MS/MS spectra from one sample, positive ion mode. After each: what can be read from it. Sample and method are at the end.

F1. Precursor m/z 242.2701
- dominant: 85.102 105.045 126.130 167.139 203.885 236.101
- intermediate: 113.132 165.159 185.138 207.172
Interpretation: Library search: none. No formula scored well. RT = 506 s

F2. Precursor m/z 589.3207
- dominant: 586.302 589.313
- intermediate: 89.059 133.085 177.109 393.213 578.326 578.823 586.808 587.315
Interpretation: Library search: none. No formula scored well. Low-mass fragments fit 89.059 C4H9O2+. Possible markers: 89.059 (polyethylene glycol unit). RT = 201 s

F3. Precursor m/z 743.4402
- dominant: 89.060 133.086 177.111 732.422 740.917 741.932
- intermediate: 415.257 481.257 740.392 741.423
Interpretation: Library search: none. No formula scored well. Low-mass fragments fit 89.060 C4H9O2+. Possible markers: 89.060 (polyethylene glycol unit). RT = 215 s

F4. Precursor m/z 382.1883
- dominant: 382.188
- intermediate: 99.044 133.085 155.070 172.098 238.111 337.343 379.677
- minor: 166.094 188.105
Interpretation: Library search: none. No formula scored well. Low-mass fragments fit 99.044 C5H7O2+. RT = 186 s

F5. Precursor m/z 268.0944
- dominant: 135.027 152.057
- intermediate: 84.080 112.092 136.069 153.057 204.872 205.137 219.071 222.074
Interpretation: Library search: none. No formula scored well. Low-mass fragments fit 84.080 C5H10N+. RT = 34 s

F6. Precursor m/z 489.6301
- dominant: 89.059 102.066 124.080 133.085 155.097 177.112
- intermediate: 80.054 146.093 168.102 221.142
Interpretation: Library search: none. No formula scored well. Low-mass fragments fit 89.059 C4H9O2+. Possible markers: 89.059 (polyethylene glycol unit). RT = 227 s

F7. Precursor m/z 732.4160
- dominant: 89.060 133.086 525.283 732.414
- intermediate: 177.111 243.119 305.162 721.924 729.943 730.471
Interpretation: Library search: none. No formula scored well. Low-mass fragments fit 89.060 C4H9O2+. Possible markers: 89.060 (polyethylene glycol unit). RT = 213 s

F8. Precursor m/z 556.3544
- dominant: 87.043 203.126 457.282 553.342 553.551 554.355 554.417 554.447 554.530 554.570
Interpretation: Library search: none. No formula scored well. Low-mass fragments fit 87.043 C4H7O2+. RT = 592 s

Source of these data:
Organism: Homo sapiens
Mass spectrometer: maXis impact HD
Study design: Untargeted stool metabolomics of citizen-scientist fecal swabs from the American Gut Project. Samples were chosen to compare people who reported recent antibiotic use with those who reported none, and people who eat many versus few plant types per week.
Extract: 90% ethanol-water
Material: stool (fecal swab)
Method: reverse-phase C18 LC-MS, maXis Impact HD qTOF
Study: American Gut Phase 1 - Metabolomics
